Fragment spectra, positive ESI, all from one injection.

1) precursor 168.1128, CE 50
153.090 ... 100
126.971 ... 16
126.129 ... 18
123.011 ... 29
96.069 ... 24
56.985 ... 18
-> Likely formula C8H13N3O ([M+H]+, ion C8H14N3O+). A better scan would help confirm this. Confidence 0.79. The spectrum may be mixed. Retention 405 s.
Fragment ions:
  m/z 153.090 C7H11N3O+•

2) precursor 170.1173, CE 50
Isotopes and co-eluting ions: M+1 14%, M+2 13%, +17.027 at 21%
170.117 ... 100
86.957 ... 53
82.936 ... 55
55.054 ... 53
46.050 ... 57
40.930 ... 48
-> Tentative composition C9H16NO2+. Some main peaks are unassigned, so the spectrum may be mixed. Retention 407 s.

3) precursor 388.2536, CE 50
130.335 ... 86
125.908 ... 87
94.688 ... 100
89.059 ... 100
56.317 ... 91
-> Tentative composition C16H38NO9+. A better scan would help confirm this. Some main peaks are unassigned, so the spectrum may be mixed. The spectrum may be mixed. Retention 406 s.

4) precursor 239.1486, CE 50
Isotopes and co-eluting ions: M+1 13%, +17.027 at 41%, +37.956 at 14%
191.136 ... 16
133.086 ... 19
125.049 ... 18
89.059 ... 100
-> [M+H]+ of C10H22O6; best candidate, uncertain: pentaethylene glycol, OCCOCCOCCOCCOCCO. Confidence 0.59. Retention 406 s.
Ranked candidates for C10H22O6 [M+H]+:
  59% pentaethylene glycol, OCCOCCOCCOCCOCCO
  41% other
Fragment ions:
  m/z 89.059 C4H9O2+ loss of C6H14O4
  m/z 133.086 C6H13O3+ loss of C4H10O3

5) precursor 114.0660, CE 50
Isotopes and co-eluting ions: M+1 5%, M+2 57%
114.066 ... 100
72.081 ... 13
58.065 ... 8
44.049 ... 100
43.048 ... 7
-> Likely formula C4H7N3O ([M+H]+, ion C4H8N3O+). Confidence 0.79. Retention 408 s.
Ranked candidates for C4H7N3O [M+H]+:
  37% Creatinine, CN1CC(=O)NC1=N
  63% other
Fragment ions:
  m/z 44.049 C2H6N+ loss of C2H2N2O
  m/z 58.065 C3H8N+ loss of CN2O
  m/z 114.066 C4H8N3O+ precursor

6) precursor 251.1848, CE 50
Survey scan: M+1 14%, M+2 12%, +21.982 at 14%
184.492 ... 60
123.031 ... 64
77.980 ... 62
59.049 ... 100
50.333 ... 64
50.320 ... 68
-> Tentative composition C12H27O5+. Some main peaks are unassigned, so the spectrum may be mixed. Retention 406 s.

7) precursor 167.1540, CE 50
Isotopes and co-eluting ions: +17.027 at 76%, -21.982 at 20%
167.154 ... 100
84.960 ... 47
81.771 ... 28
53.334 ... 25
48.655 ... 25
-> Tentative composition C10H19N2+. This ion alone may not settle the call. Some main peaks are unassigned, so the spectrum may be mixed. Retention 406 s.

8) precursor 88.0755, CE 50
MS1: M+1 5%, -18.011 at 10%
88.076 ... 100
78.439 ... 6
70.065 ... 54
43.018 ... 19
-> Ion formula C4H10NO+; adduct and structure open. May be an in-source fragment. Confidence 1.00. Retention 407 s.
Fragment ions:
  m/z 43.018 C2H3O+ loss of C2H7N
  m/z 70.065 C4H8N+ loss of H2O
  m/z 88.076 C4H10NO+ precursor

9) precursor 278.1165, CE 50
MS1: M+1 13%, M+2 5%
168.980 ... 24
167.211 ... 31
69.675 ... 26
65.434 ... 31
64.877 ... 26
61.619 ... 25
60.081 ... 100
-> Tentative composition C10H20N3O4S+. A better scan would help confirm this. Some main peaks are unassigned, so the spectrum may be mixed. Retention 408 s.

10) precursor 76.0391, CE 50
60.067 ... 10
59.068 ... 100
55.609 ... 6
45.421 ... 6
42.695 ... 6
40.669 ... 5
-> Tentative composition C2H6NO2+. A better scan would help confirm this. The spectrum may be mixed. Retention 407 s.

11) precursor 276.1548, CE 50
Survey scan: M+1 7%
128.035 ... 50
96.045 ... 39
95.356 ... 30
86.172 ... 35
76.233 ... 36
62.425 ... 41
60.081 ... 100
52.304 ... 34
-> Tentative composition C11H22N3O5+. A better scan would help confirm this. Confidence 0.70. Retention 405 s.
Fragment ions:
  m/z 60.081 C3H10N+
  m/z 96.045 C5H6NO+ loss of C6H16N2O4
  m/z 128.035 C5H6NO3+ loss of C6H16N2O2

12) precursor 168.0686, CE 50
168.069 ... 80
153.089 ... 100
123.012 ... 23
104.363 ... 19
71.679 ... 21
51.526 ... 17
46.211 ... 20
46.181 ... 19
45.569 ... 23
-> Tentative composition C5H14NO3S+. A better scan would help confirm this. Some main peaks are unassigned, so the spectrum may be mixed. The spectrum may be mixed. Retention 406 s.

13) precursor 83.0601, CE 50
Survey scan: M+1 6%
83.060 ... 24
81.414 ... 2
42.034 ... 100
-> Ion formula C4H7N2+; adduct and structure open. A better scan would help confirm this. Confidence 0.98. Retention 405 s.
Fragment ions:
  m/z 42.034 C2H4N+ loss of C2H3N
  m/z 83.060 C4H7N2+ precursor

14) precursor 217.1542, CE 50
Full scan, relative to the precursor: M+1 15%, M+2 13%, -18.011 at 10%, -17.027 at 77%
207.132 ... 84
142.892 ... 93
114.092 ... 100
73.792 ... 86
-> Tentative composition C10H21N2O3+. A better scan would help confirm this. Some main peaks are unassigned, so the spectrum may be mixed. Retention 405 s.

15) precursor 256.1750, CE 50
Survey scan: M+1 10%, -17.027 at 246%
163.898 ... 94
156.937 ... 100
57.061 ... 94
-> Tentative composition C10H26NO6+. This ion alone may not settle the call. Some main peaks are unassigned, so the spectrum may be mixed. Retention 406 s.

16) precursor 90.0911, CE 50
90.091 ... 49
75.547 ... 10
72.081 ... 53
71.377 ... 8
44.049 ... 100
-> Likely formula C4H11NO ([M+H]+, ion C4H12NO+). Confidence 0.99. The spectrum may be mixed. Retention 408 s.
Ranked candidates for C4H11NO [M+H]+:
  27% 2-(ethylamino)ethanol, CCNCCO
  25% Dimethylethanolamine, CN(C)CCO
  5% 3-(methylamino)propan-1-ol, CNCCCO
  43% other
Fragment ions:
  m/z 44.049 C2H6N+ loss of C2H6O
  m/z 72.081 C4H10N+ loss of H2O
  m/z 90.091 C4H12NO+ precursor

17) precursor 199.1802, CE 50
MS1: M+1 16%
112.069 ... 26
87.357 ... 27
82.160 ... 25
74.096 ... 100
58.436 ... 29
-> Ion formula C11H23N2O+; adduct and structure open. A better scan would help confirm this. Some main peaks are unassigned, so the spectrum may be mixed. Retention 408 s.

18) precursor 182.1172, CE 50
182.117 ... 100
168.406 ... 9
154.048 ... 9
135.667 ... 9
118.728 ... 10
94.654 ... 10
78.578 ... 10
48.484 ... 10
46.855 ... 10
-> Tentative composition C10H16NO2+. A better scan would help confirm this. The spectrum may be mixed. Retention 407 s.

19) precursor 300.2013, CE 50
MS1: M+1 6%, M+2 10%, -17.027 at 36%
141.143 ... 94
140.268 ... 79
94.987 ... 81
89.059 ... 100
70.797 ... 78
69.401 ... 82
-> Tentative composition C12H30NO7+. This ion alone may not settle the call. Some main peaks are unassigned, so the spectrum may be mixed. Retention 407 s.

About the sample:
Organism or sample type: Homo sapiens (uninfected)
MS platform: Thermo Orbitrap Exploris 240
Sample metadata: time: 8 h; material: red blood cells; health: uninfected; dose: 41 µM; chromatography: HILIC; Atlantis Premier BEH Z-HILIC (100 x 2.1mm, 1.7um)
Title: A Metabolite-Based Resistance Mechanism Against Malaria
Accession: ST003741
